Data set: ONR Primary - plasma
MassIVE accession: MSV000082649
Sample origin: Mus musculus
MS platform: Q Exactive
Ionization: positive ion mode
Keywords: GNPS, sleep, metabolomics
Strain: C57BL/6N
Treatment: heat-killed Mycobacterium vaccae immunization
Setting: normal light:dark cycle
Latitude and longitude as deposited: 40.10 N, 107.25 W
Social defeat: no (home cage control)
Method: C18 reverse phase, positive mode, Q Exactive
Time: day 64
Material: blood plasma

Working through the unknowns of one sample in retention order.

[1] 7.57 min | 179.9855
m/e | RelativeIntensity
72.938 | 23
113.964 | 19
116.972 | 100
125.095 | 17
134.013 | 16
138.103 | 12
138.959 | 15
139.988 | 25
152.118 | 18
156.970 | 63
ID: Reads as iron adduct ion (FeC5H6N3O+). (p = 0.97)

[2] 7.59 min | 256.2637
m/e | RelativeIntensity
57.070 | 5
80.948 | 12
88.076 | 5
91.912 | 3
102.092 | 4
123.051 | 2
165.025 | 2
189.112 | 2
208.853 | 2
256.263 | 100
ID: Likely formula C16H33NO ([M+H]+, ion C16H34NO+).

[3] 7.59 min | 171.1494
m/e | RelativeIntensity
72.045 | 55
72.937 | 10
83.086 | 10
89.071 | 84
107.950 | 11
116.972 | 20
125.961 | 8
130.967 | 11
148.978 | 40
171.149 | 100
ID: [M+H]+ of C9H18N2O; best candidate, uncertain: 3-Cyclohexyl-1,1-dimethylurea, CN(C)C(=O)NC1CCCCC1. (p = 0.57).
Chance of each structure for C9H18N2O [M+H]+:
- 3-Cyclohexyl-1,1-dimethylurea, CN(C)C(=O)NC1CCCCC1, p=0.57
- not listed, p=0.43
Annotated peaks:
- 72.045: C3H6NO+ loss of C6H13N
- 83.086: C6H11+ loss of C3H8N2O
- 89.071: C3H9N2O+ loss of C6H10
- 171.149: C9H19N2O+ (precursor)

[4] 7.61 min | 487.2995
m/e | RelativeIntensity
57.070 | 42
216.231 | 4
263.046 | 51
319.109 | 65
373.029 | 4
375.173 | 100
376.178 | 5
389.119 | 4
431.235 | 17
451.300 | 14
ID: [M+H]+ of C29H43O4P; best candidate, uncertain: CC(C)(C)c1cc2c(c(C(C)(C)C)c1)OP(=O)(O)Oc1c(cc(C(C)(C)C)cc1C(C)(C)C)C2. Class: Organic phosphoric acids and derivatives. (p = 0.52).
Chance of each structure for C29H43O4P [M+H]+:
- CC(C)(C)c1cc2c(c(C(C)(C)C)c1)OP(=O)(O)Oc1c(cc(C(C)(C)C)cc1C(C)(C)C)C2, p=0.52
- CC(C)(C)c1ccc2c(C(C)(C)C)c1Cc1c(C(C)(C)C)ccc(c1C(C)(C)C)OP(=O)(O)O2, p=0.04
- COP1(=O)Oc2c(cc(C(C)(C)C)cc2C(C)(C)C)-c2cc(C(C)(C)C)cc(C(C)(C)C)c2O1, p=0.04
- CC(C)(C)c1cc2c(c(C(C)(C)C)c1)Cc1c(cc(C(C)(C)C)cc1C(C)(C)C)OP(=O)(O)O2, p=0.04
- not listed, p=0.36
Annotated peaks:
- 57.070: C4H9+
- 263.046: C13H12O4P+
- 319.109: C17H20O4P+
- 375.173: C21H28O4P+
- 431.235: C25H36O4P+ loss of C4H8

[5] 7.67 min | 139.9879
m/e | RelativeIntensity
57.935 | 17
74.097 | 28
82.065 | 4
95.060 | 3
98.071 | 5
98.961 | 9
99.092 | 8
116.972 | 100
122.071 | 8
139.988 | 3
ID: Reads as nickel adduct ion (NiC4H6N2+). (p = 0.60)

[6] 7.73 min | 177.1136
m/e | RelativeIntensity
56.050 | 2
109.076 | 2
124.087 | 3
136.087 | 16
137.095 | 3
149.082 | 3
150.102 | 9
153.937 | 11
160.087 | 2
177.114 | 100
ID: Best ion formula, uncertain: C9H13N4+. (p = 0.73).
Annotated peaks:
- 56.050: C3H6N+
- 109.076: C6H9N2+ loss of C3H4N2
- 124.087: C6H10N3+ loss of C3H3N
- 136.087: C7H10N3+ loss of C2H3N
- 137.095: C7H11N3+•
- 149.082: C7H9N4+ loss of C2H4
- 150.102: C8H12N3+ loss of HCN
- 160.087: C9H10N3+ loss of NH3
- 177.114: C9H13N4+ (precursor)

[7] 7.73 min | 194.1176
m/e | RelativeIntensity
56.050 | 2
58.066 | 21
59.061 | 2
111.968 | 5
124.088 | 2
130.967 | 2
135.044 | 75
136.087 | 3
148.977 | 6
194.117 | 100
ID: [M]+ of C11H16NO2; best candidate, uncertain: (4-carboxyphenyl)methyl-trimethylazanium, C[N+](C)(C)Cc1ccc(C(=O)O)cc1. (p = 0.56).
Chance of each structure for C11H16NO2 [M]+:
- (4-carboxyphenyl)methyl-trimethylazanium, C[N+](C)(C)Cc1ccc(C(=O)O)cc1, p=0.56
- (3-carboxyphenyl)methyl-trimethylazanium, C[N+](C)(C)Cc1cccc(C(=O)O)c1, p=0.06
- not listed, p=0.38
Annotated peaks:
- 58.066: C3H8N+
- 135.044: C8H7O2+ loss of C3H9N
- 194.117: C11H16NO2+ (precursor)

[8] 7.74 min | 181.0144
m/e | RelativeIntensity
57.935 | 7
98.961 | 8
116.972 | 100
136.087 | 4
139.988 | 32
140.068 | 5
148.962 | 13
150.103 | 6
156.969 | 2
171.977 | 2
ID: Likely inorganic or metal-containing ion. (p = 0.80)

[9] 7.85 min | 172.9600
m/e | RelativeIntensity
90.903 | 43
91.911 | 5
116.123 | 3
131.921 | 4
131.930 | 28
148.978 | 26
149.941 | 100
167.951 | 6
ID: Likely inorganic or metal-containing ion. (p = 0.80)

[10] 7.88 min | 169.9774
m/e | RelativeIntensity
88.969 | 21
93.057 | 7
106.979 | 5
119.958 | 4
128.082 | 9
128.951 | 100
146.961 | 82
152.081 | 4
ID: Likely inorganic or metal-containing ion. (p = 0.80)

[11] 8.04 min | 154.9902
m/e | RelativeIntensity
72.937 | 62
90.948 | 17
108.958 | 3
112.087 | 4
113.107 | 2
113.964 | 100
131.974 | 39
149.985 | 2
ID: Likely inorganic or metal-containing ion. (p = 0.80)

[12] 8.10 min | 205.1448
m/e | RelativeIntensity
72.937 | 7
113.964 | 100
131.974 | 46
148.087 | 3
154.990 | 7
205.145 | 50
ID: Likely inorganic or metal-containing ion. (p = 0.80)

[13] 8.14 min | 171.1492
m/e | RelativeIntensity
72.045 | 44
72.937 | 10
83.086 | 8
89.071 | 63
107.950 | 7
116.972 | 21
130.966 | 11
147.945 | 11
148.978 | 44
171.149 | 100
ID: [M+H]+ of C9H18N2O; best candidate, uncertain: 3-Cyclohexyl-1,1-dimethylurea, CN(C)C(=O)NC1CCCCC1. (p = 0.57).
Chance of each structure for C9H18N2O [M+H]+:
- 3-Cyclohexyl-1,1-dimethylurea, CN(C)C(=O)NC1CCCCC1, p=0.57
- not listed, p=0.43
Annotated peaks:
- 72.045: C3H6NO+ loss of C6H13N
- 83.086: C6H11+ loss of C3H8N2O
- 89.071: C3H9N2O+ loss of C6H10
- 171.149: C9H19N2O+ (precursor)

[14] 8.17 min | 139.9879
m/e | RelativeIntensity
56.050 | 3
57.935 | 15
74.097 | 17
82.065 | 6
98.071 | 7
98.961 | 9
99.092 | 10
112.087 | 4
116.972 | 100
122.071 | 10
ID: Reads as nickel adduct ion (NiC4H6N2+). (p = 0.60)

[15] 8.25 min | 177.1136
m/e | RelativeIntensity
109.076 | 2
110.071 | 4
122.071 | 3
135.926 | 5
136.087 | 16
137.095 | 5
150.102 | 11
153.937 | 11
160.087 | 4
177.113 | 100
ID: Best ion formula, uncertain: C9H13N4+. (p = 0.73).
Annotated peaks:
- 109.076: C6H9N2+ loss of C3H4N2
- 110.071: C5H8N3+ loss of C4H5N
- 122.071: C6H8N3+ loss of C3H5N
- 136.087: C7H10N3+ loss of C2H3N
- 137.095: C7H11N3+•
- 150.102: C8H12N3+ loss of HCN
- 160.087: C9H10N3+ loss of NH3
- 177.113: C9H13N4+ (precursor)

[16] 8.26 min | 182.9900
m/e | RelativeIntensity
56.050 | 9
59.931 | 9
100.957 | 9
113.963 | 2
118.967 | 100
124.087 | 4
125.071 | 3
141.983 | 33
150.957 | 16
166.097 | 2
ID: Likely inorganic or metal-containing ion. (p = 0.80)

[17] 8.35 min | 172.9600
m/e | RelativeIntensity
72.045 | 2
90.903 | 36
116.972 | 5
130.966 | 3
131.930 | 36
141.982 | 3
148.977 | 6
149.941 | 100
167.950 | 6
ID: Likely inorganic or metal-containing ion. (p = 0.80)

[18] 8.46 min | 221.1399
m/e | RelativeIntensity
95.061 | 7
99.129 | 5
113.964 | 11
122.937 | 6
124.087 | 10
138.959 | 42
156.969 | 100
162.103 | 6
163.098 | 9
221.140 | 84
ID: Likely inorganic or metal-containing ion. (p = 0.80)

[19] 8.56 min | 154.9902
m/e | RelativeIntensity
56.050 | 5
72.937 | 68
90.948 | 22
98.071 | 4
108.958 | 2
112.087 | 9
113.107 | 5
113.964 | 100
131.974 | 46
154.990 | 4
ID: Likely inorganic or metal-containing ion. (p = 0.80)

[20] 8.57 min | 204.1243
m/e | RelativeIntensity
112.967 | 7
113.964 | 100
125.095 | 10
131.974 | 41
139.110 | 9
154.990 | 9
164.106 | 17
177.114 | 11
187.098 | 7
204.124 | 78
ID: Best ion formula, uncertain: C10H14N5+. This spectrum alone may not be enough to confirm it. Much of the strong signal is not assigned to this ion.

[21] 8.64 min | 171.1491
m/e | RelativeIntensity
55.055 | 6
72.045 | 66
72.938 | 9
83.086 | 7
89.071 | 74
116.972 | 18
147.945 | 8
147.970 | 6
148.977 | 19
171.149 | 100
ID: [M+H]+ of C9H18N2O; best candidate, uncertain: 3-Cyclohexyl-1,1-dimethylurea, CN(C)C(=O)NC1CCCCC1. (p = 0.58).
Chance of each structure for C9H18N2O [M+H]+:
- 3-Cyclohexyl-1,1-dimethylurea, CN(C)C(=O)NC1CCCCC1, p=0.58
- not listed, p=0.42
Annotated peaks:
- 55.055: C4H7+
- 72.045: C3H6NO+ loss of C6H13N
- 83.086: C6H11+ loss of C3H8N2O
- 89.071: C3H9N2O+ loss of C6H10
- 171.149: C9H19N2O+ (precursor)

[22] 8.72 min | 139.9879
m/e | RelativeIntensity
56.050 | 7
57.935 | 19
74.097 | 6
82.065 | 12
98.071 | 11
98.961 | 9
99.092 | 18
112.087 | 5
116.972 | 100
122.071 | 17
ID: Reads as nickel adduct ion (NiC4H6N2+). (p = 0.60)

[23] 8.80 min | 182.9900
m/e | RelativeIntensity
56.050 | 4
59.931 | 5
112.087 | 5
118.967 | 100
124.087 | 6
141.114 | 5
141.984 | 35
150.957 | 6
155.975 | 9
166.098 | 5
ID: Likely inorganic or metal-containing ion. (p = 0.80)

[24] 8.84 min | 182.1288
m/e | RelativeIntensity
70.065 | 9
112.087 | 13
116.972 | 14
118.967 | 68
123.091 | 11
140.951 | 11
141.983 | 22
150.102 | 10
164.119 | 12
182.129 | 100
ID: Best ion formula, uncertain: C9H16N3O+. This spectrum alone may not be enough to confirm it.

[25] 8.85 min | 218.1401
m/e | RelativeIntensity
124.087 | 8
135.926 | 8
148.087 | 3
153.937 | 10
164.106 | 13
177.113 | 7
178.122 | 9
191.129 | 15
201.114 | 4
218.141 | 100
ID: Best ion formula, uncertain: C11H16N5+. (p = 0.73).
Annotated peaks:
- 124.087: C6H10N3+ loss of C5H6N2
- 148.087: C8H10N3+ loss of C3H6N2
- 164.106: C8H12N4+•
- 178.122: C9H14N4+•
- 191.129: C10H15N4+ loss of HCN
- 201.114: C11H13N4+ loss of NH3
- 218.141: C11H16N5+ (precursor)

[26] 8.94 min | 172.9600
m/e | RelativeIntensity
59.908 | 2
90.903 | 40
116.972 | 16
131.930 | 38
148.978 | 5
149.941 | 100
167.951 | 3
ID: Likely inorganic or metal-containing ion. (p = 0.80)

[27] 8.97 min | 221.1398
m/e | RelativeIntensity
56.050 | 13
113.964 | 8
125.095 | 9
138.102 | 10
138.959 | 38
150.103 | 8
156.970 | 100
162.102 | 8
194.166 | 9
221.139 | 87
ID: Likely inorganic or metal-containing ion. A better scan would help confirm this. (p = 0.78)

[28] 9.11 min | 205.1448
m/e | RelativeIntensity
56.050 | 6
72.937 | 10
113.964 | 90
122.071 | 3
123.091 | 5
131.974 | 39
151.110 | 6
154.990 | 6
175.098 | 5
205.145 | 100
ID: Likely inorganic or metal-containing ion. (p = 0.80)

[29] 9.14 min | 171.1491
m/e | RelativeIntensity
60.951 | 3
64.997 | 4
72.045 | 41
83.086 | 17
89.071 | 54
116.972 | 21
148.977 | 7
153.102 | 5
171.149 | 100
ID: [M+H]+ of C9H18N2O; best candidate, uncertain: 3-Cyclohexyl-1,1-dimethylurea, CN(C)C(=O)NC1CCCCC1. (p = 0.57).
Chance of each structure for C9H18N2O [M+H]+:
- 3-Cyclohexyl-1,1-dimethylurea, CN(C)C(=O)NC1CCCCC1, p=0.57
- not listed, p=0.43
Annotated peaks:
- 72.045: C3H6NO+ loss of C6H13N
- 83.086: C6H11+ loss of C3H8N2O
- 89.071: C3H9N2O+ loss of C6H10
- 171.149: C9H19N2O+ (precursor)

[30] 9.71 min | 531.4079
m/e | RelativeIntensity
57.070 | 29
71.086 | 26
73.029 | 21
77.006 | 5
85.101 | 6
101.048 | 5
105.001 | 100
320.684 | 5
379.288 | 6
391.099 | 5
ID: [M+H]+ of C30H58O5S; probably CCCCCCCCCCCCOC(=O)CCSCCC(=O)OCCCCCCC(O)CCCCC or a near isomer. Class: Carboxylic acids and derivatives. (p = 0.84).
Chance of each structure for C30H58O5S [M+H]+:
- Didodecyl 3,3'-sulphinylbispropionate, CCCCCCCCCCCCOC(=O)CC[S+]([O-])CCC(=O)OCCCCCCCCCCCC, p=0.30
- CCCCCCCCCCCCOC(=O)CCSCCC(=O)OCCCCCCC(O)CCCCC, p=0.05
- CCCCCCCCCCCCOC(=O)CCSCC(O)C(=O)OCCCCCCCCCCCC, p=0.04
- CC(C)CCCCCCCCCOC(=O)CC[S+]([O-])CCC(=O)OCCCCCCCCCC(C)C (in silico), p=0.03
- CCCCCCCCCCCCOC(=O)CCSCCC(=O)OCCCCCCCCCCCCO (in silico), p=0.03
- not listed, p=0.55
Annotated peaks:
- 57.070: C4H9+
- 71.086: C5H11+
- 73.029: C3H5O2+
- 77.006: C2H5OS+
- 85.101: C6H13+
- 105.001: C3H5O2S+
- 379.288: C20H43O4S+

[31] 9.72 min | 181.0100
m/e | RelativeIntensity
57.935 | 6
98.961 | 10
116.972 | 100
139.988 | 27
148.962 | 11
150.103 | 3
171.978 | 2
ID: Likely inorganic or metal-containing ion. (p = 0.80)

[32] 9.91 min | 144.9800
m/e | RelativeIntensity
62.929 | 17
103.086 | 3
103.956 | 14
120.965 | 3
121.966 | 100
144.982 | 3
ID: Likely inorganic or metal-containing ion. A better scan would help confirm this. (p = 0.78)

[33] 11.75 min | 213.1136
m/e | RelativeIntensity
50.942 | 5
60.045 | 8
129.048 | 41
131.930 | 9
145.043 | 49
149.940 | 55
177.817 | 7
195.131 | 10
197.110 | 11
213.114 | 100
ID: Likely inorganic or metal-containing ion. A better scan would help confirm this. (p = 0.78)

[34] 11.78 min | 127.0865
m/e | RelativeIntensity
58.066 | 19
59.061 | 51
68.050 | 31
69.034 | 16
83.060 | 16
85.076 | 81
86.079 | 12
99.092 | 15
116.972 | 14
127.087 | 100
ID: Likely formula C6H10N2O ([M+H]+, ion C6H11N2O+). (p = 0.89).
Chance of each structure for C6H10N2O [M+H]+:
- 2,4-dimethyl-4,5-dihydro-1H-pyrimidin-6-one, CC1=NC(C)CC(=O)N1, p=0.45
- 2-methyl-1,4,5,6-tetrahydro-1,3-diazepin-7-one, CC1=NCCCC(=O)N1, p=0.06
- not listed, p=0.49
Annotated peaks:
- 58.066: C3H8N+ loss of C3H3NO
- 59.061: C2H7N2+ loss of C4H4O
- 68.050: C4H6N+ loss of C2H5NO
- 69.034: C4H5O+ loss of C2H6N2
- 83.060: C4H7N2+ loss of C2H4O
- 85.076: C4H9N2+ loss of C2H2O
- 99.092: C5H11N2+ loss of CO
- 127.087: C6H11N2O+ (precursor)
